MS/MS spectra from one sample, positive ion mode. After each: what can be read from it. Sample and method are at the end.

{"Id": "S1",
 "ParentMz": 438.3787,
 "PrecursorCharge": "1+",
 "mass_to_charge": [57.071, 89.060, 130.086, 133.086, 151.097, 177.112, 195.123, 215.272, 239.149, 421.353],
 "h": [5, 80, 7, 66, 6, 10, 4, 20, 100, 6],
 "label": ["C4H9+", "", "", "", "C6H15O4+", "", "C8H19O5+", "", "C10H23O6+", "C23H49O6+"]}
ID: Ion C23H52NO6+, likely [M+NH4]+ of C23H48O6; structure open. Elutes at 669 s.
Chance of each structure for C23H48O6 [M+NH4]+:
- 2-[2-[2-[2-(2-tridecoxyethoxy)ethoxy]ethoxy]ethoxy]ethanol, CCCCCCCCCCCCCOCCOCCOCCOCCOCCO, p=0.20
- CCCCCCCCCCCC(C)OCCOCCOCCOCCOCCO (in silico), p=0.11
- other, p=0.69

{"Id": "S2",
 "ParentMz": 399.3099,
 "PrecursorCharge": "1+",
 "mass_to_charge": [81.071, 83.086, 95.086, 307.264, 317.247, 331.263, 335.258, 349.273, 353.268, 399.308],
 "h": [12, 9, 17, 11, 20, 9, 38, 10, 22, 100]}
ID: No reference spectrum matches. No formula scored well. Precursor loses C2H6O to 353.268. By mass alone: 95.086 C7H11+, 83.086 C6H11+, 81.071 C6H9+. Elutes at 680 s.

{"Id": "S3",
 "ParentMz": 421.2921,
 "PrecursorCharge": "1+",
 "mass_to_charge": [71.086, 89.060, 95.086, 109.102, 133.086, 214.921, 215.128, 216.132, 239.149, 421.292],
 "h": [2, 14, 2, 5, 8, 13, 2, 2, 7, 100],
 "label": ["C5H11+", "", "C7H11+", "C8H13+", "", "", "C11H19O4+", "", "", "C23H42NaO5+ (precursor)"]}
ID: Best ion formula, uncertain: C23H42NaO5+. This ion alone may not settle the call. Elutes at 666 s.

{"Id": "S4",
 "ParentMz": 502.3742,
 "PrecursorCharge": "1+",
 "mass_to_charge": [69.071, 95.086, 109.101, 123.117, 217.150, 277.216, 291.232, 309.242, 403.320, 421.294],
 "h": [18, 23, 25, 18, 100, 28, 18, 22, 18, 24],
 "label": ["C5H9+", "C7H11+", "C8H13+", "C9H15+", "", "", "", "C19H33O3+", "", ""]}
ID: Best ion formula, uncertain: C27H52NO7+. A better scan would help confirm this. Elutes at 672 s.

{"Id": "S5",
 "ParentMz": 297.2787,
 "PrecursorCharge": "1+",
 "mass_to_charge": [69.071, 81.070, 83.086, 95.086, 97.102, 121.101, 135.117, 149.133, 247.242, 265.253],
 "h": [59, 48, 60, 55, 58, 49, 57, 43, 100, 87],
 "label": ["C5H9+", "C6H9+", "C6H11+", "C7H11+", "C7H13+", "C9H13+", "C10H15+", "C11H17+", "C18H31+", "C18H33O+"]}
ID: Tentatively the lipid FA 18:1 methyl ester (C19H36O2, [M+H]+). Elutes at 677 s.

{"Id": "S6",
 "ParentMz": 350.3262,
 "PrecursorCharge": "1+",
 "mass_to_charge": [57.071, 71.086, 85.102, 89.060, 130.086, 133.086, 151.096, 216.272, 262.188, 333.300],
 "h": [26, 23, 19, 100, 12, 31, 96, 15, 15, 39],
 "label": ["C4H9+", "C5H11+", "C6H13+", "", "", "", "C6H15O4+", "", "", "C19H41O4+"]}
ID: [M+NH4]+ of C19H40O4; a weak lead is 2-[2-(2-tridecoxyethoxy)ethoxy]ethanol, CCCCCCCCCCCCCOCCOCCOCCO or something close to it. Elutes at 674 s.
Chance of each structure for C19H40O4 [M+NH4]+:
- 2-[2-(2-tridecoxyethoxy)ethoxy]ethanol, CCCCCCCCCCCCCOCCOCCOCCO, p=0.35
- 2-[2-[2-(11-methyldodecoxy)ethoxy]ethoxy]ethanol, CC(C)CCCCCCCCCCOCCOCCOCCO, p=0.05
- other, p=0.60

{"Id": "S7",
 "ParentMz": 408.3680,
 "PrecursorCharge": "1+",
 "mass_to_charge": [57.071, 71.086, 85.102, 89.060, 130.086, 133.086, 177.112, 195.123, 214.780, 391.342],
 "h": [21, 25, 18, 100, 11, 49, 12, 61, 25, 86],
 "label": ["C4H9+", "C5H11+", "C6H13+", "", "", "", "", "C8H19O5+", "", "C22H47O5+"]}
ID: [M+NH4]+ of C22H46O5; a weak lead is 2-[2-[2-(2-tetradecoxyethoxy)ethoxy]ethoxy]ethanol, CCCCCCCCCCCCCCOCCOCCOCCOCCO or something close to it. Elutes at 693 s.
Chance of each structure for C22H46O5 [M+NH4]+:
- 2-[2-[2-(2-tetradecoxyethoxy)ethoxy]ethoxy]ethanol, CCCCCCCCCCCCCCOCCOCCOCCOCCO, p=0.68
- other, p=0.32

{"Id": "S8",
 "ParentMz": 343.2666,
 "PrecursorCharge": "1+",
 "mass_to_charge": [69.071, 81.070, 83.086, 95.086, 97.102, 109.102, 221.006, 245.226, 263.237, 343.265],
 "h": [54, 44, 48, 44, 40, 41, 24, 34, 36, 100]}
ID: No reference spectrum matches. No formula scored well. By mass alone: 109.102 C8H13+, 97.102 C7H13+, 95.086 C7H11+, 83.086 C6H11+, 81.070 C6H9+. Elutes at 685 s.

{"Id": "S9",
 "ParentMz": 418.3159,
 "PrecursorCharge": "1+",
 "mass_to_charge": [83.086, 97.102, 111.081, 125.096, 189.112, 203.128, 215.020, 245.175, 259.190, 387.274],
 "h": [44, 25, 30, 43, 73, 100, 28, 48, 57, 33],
 "label": ["C6H11+", "C7H13+", "C7H11O+", "C8H13O+", "C9H17O4+", "C10H19O4+", "", "C13H25O4+", "C14H27O4+", "C21H39O6+"]}
ID: Best ion formula, uncertain: C22H44NO6+. Elutes at 660 s.

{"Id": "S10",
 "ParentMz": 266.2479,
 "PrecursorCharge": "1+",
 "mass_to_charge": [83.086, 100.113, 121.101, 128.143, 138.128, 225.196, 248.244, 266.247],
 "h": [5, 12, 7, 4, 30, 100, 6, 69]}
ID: Ion formula C17H32NO+; adduct and structure open. A better scan would help confirm this. Elutes at 676 s.

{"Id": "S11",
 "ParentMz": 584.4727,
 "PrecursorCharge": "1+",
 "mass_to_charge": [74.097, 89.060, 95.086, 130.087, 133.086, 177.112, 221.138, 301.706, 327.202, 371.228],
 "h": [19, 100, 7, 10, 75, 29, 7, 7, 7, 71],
 "label": ["", "C4H9O2+", "C7H11+", "", "C6H13O3+", "C8H17O4+", "C10H21O5+", "", "C14H31O8+", "C16H35O9+"]}
ID: [M+NH4]+ of C30H62O9; a weak lead is CCCCCCCCCCCCCCOCCOCCOCCOCCOCCOCCOCCOCCO or something close to it. Class: Organooxygen compounds. Elutes at 686 s.
Chance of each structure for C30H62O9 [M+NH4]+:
- CCCCCCCCCCCCCCOCCOCCOCCOCCOCCOCCOCCOCCO, p=0.56
- other, p=0.44

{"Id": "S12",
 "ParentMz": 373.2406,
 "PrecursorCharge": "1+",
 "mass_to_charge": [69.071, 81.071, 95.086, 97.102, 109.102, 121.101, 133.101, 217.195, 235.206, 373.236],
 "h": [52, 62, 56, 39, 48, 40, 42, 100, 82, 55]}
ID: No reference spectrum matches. Tentative formulas, best first: C20H37O4S+ (score 0.86, explains 90%). Top candidate: [M+H]+ of C20H36O4S. Assuming C20H37O4S+: fragment formulas: 235.206 C16H27O+, 217.195 C16H25+, 133.101 C10H13+, 121.101 C9H13+, 109.102 C8H13+, 97.102 C7H13+, 95.086 C7H11+, 81.071 C6H9+, 69.071 C5H9+. Elutes at 670 s.

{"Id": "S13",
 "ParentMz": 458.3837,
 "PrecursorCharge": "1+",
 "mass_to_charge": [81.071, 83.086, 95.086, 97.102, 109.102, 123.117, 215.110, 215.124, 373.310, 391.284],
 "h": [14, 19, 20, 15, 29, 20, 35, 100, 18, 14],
 "label": ["C6H9+", "C6H11+", "C7H11+", "C7H13+", "C8H13+", "C9H15+", "", "", "C25H41O2+", ""]}
ID: Best ion formula, uncertain: C26H52NO5+. Elutes at 679 s.

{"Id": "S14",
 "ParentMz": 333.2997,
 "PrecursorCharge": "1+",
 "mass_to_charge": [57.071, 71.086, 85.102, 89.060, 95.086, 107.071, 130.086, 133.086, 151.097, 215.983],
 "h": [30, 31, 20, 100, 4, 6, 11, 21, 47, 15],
 "label": ["C4H9+", "C5H11+", "C6H13+", "", "C7H11+", "C4H11O3+", "", "", "C6H15O4+", ""]}
ID: [M+H]+ of C19H40O4; a weak lead is 2-[2-(2-tridecoxyethoxy)ethoxy]ethanol, CCCCCCCCCCCCCOCCOCCOCCO or something close to it. Elutes at 674 s.
Chance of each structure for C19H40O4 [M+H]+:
- 2-[2-(2-tridecoxyethoxy)ethoxy]ethanol, CCCCCCCCCCCCCOCCOCCOCCO, p=0.62
- 2-[2-[2-(11-methyldodecoxy)ethoxy]ethoxy]ethanol, CC(C)CCCCCCCCCCOCCOCCOCCO, p=0.04
- other, p=0.34

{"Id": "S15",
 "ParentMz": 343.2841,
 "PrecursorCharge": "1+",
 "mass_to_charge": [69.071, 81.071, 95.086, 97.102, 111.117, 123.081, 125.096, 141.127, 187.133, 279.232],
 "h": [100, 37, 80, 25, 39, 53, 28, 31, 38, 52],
 "label": ["C5H9+", "C6H9+", "C7H11+", "C7H13+", "C8H15+", "C8H11O+", "C8H13O+", "C9H17O+", "C10H19O3+", "C18H31O2+"]}
ID: Ion C20H39O4+, likely [M+H]+ of C20H38O4; structure open. Elutes at 660 s.

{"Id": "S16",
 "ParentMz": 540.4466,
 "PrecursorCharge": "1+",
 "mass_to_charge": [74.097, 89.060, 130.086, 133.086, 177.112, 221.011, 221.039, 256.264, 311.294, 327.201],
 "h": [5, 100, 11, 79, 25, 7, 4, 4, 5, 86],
 "label": ["", "", "", "", "", "", "", "C16H34NO+", "", "C14H31O8+"]}
ID: [M+NH4]+ of C28H58O8; a weak lead is CCCCCCCCCCCCCCOCCOCCOCCOCCOCCOCCOCCO or something close to it. Elutes at 682 s.
Chance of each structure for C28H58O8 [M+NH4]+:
- CCCCCCCCCCCCCCOCCOCCOCCOCCOCCOCCOCCO, p=0.59
- other, p=0.41

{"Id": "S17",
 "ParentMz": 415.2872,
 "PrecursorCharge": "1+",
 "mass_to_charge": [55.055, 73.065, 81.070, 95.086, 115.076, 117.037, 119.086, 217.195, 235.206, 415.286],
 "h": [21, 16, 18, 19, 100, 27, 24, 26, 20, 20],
 "label": ["C4H7+", "C4H9O+", "C6H9+", "C7H11+", "C6H11O2+", "C5H9OS+", "C9H11+", "C16H25+", "C16H27O+", "C23H43O4S+ (precursor)"]}
ID: Best ion formula, uncertain: C23H43O4S+. Elutes at 691 s.

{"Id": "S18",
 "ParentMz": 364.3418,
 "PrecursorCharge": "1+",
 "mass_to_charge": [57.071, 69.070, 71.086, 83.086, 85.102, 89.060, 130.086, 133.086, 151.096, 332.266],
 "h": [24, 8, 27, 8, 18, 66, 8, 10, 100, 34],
 "label": ["C4H9+", "C5H9+", "C5H11+", "C6H11+", "C6H13+", "", "", "", "C6H15O4+", ""]}
ID: [M+NH4]+ of C20H42O4; a weak lead is 2-[2-(2-tetradecoxyethoxy)ethoxy]ethanol, CCCCCCCCCCCCCCOCCOCCOCCO or something close to it. Elutes at 689 s.
Chance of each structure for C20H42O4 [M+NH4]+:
- 2-[2-(2-tetradecoxyethoxy)ethoxy]ethanol, CCCCCCCCCCCCCCOCCOCCOCCO, p=0.54
- other, p=0.46

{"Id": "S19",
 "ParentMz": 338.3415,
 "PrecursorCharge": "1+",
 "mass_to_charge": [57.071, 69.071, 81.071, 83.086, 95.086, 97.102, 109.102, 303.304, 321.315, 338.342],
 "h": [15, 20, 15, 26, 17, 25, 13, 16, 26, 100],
 "label": ["C4H9+", "C5H9+", "C6H9+", "C6H11+", "C7H11+", "C7H13+", "C8H13+", "C22H39+", "C22H41O+", "C22H44NO+ (precursor)"]}
ID: Ion C22H44NO+, likely [M+H]+ of C22H43NO; structure open. Elutes at 659 s.

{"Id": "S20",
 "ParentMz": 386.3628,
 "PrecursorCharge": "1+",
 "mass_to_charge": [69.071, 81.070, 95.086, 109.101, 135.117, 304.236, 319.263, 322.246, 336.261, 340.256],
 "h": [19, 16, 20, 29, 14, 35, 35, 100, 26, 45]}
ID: Best ion formula, uncertain: C23H48NO3+. Much of the strong signal is not assigned to this ion. Elutes at 666 s.

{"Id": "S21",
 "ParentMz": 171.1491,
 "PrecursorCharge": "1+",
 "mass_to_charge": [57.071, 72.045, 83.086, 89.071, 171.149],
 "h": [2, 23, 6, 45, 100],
 "label": ["C4H9+", "C3H6NO+", "C6H11+", "C3H9N2O+", "C9H19N2O+ (precursor)"]}
ID: [M+H]+ of C9H18N2O, probably 3-Cyclohexyl-1,1-dimethylurea, CN(C)C(=O)NC1CCCCC1. Elutes at 671 s.
Chance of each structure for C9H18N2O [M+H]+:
- 3-Cyclohexyl-1,1-dimethylurea, CN(C)C(=O)NC1CCCCC1, p=0.73
- other, p=0.27

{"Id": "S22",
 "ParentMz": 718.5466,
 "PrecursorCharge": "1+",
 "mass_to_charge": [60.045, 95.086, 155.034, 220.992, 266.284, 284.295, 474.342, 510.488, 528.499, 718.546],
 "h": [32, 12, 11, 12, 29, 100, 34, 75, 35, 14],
 "label": ["C2H6NO+", "C7H11+", "C7H7O4+", "", "C18H36N+", "C18H38NO+", "C25H48NO7+", "C32H64NO3+", "C32H66NO4+", "C39H76NO10+ (precursor)"]}
ID: Ion C39H76NO10+, likely [M+H]+ of C39H75NO10; structure open. Elutes at 671 s.
Chance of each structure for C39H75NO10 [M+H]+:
- CCCCCCCCCCCCCCCC(O)C(COC1OC(C(=O)OC)C(O)C(O)C1O)NC(=O)C(O)CCCCCCCCCCCC, p=0.16
- other, p=0.84

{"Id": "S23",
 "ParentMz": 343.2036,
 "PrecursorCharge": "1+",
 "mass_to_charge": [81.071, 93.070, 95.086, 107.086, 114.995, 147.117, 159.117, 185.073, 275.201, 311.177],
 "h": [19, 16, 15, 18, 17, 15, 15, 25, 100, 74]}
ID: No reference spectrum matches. No formula scored well. Precursor loses CH4O to 311.177. By mass alone: 159.117 C12H15+, 147.117 C11H15+, 107.086 C8H11+, 95.086 C7H11+, 93.070 C7H9+, 81.071 C6H9+. Elutes at 672 s.

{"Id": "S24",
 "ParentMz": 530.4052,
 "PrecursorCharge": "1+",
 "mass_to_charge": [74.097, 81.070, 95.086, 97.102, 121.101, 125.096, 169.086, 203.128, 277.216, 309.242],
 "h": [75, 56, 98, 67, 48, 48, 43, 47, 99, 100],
 "label": ["C4H12N+", "C6H9+", "C7H11+", "C7H13+", "C9H13+", "C8H13O+", "C9H13O3+", "C10H19O4+", "C18H29O2+", ""]}
ID: Best ion formula, uncertain: C29H56NO7+. Elutes at 692 s.

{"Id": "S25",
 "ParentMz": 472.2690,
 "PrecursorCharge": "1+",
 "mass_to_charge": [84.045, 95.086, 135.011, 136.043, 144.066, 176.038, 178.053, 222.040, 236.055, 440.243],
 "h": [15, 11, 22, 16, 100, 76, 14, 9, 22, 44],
 "label": ["C4H6NO+", "C7H11+", "", "", "C6H10NO3+", "", "", "C10H8NO5+", "C11H10NO5+", "C26H34NO5+"]}
ID: Ion C27H38NO6+, likely [M+H]+ of C27H37NO6; structure open. A better scan would help confirm this. Elutes at 666 s.

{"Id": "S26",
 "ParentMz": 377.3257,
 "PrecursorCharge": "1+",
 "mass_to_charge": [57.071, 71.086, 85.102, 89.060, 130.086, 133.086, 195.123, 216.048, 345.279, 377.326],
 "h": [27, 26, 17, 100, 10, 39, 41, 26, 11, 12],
 "label": ["C4H9+", "C5H11+", "C6H13+", "", "", "", "C8H19O5+", "", "", "C21H45O5+ (precursor)"]}
ID: [M+H]+ of C21H44O5; a weak lead is 2-[2-[2-(2-tridecoxyethoxy)ethoxy]ethoxy]ethanol, CCCCCCCCCCCCCOCCOCCOCCOCCO or something close to it. Class: Organooxygen compounds. Elutes at 674 s.
Chance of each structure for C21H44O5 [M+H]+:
- 2-[2-[2-(2-tridecoxyethoxy)ethoxy]ethoxy]ethanol, CCCCCCCCCCCCCOCCOCCOCCOCCO, p=0.55
- other, p=0.45

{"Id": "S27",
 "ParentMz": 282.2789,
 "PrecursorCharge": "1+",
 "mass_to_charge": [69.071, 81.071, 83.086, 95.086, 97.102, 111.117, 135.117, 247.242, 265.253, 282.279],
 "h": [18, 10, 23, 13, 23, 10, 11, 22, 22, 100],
 "label": ["C5H9+", "C6H9+", "C6H11+", "C7H11+", "C7H13+", "C8H15+", "C10H15+", "C18H31+", "C18H33O+", "C18H36NO+ (precursor)"]}
ID: Tentatively the lipid FA 18:1 amide (C18H35NO, [M+H]+). Elutes at 685 s.

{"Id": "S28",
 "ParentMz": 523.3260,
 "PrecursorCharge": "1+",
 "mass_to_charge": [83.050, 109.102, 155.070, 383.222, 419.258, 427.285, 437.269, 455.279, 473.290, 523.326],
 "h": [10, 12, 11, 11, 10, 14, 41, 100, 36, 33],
 "label": ["C5H7O+", "C8H13+", "C8H11O3+", "", "C28H35O3+", "C27H39O4+", "C28H37O4+", "C28H39O5+", "C28H41O6+", "C29H47O8+ (precursor)"]}
ID: Ion C29H47O8+, likely [M+H]+ of C29H46O8; structure open. Elutes at 668 s.

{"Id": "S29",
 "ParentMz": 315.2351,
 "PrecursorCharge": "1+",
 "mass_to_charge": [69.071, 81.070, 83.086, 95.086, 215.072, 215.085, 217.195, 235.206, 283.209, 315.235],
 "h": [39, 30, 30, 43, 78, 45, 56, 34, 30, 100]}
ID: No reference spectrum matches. No formula scored well. Precursor loses CH4O to 283.209. By mass alone: 95.086 C7H11+, 83.086 C6H11+, 81.070 C6H9+. Elutes at 694 s.

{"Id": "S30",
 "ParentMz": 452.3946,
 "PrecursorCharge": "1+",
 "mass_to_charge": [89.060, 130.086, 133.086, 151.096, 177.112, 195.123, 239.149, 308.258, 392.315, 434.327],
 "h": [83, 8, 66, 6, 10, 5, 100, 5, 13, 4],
 "label": ["", "", "", "C6H15O4+", "", "C8H19O5+", "C10H23O6+", "", "", ""]}
ID: Likely CCCCCCCCCCCCCCOCCOCCOCCOCCOCCO or a close isomer (C24H50O6, [M+NH4]+). Elutes at 682 s.
Chance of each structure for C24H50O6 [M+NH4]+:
- CCCCCCCCCCCCCCOCCOCCOCCOCCOCCO, p=0.74
- other, p=0.26

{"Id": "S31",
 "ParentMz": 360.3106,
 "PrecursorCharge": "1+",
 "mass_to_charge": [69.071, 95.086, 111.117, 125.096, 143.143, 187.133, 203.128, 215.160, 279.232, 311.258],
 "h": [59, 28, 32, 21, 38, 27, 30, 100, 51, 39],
 "label": ["C5H9+", "C7H11+", "C8H15+", "C8H13O+", "C9H19O+", "C10H19O3+", "C10H19O4+", "", "C18H31O2+", "C19H35O3+"]}
ID: Ion C20H42NO4+, likely [M+NH4]+ of C20H38O4; structure open. Elutes at 662 s.

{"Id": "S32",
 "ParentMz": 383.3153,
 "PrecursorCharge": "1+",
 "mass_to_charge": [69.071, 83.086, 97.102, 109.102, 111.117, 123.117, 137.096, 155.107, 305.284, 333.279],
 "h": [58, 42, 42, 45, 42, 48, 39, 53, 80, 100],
 "label": ["C5H9+", "C6H11+", "C7H13+", "C8H13+", "C8H15+", "C9H15+", "C9H13O+", "C9H15O2+", "C21H37O+", "C22H37O2+"]}
ID: Ion C23H43O4+, likely [M+H]+ of C23H42O4; structure open. Elutes at 670 s.

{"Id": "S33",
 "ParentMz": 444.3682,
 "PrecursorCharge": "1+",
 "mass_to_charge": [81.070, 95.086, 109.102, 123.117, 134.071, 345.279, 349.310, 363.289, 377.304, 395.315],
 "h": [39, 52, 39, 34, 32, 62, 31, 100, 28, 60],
 "label": ["C6H9+", "C7H11+", "C8H13+", "C9H15+", "", "C23H37O2+", "", "", "", "C24H43O4+"]}
ID: Ion C25H50NO5+, likely [M+NH4]+ of C25H46O5; structure open. Elutes at 691 s.

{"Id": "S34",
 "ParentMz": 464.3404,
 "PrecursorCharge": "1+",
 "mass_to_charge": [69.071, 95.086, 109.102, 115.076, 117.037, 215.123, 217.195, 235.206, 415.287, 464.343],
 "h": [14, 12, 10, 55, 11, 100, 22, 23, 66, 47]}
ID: Ion C24H50NO5S+, likely [M+NH4]+ of C24H46O5S; structure open. Elutes at 690 s.

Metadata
Source given for the study: environmental samples
Material: algae extract 15% in marine DOM
Extract: PPL solid-phase extraction
Method: laboratory 8
Dataset: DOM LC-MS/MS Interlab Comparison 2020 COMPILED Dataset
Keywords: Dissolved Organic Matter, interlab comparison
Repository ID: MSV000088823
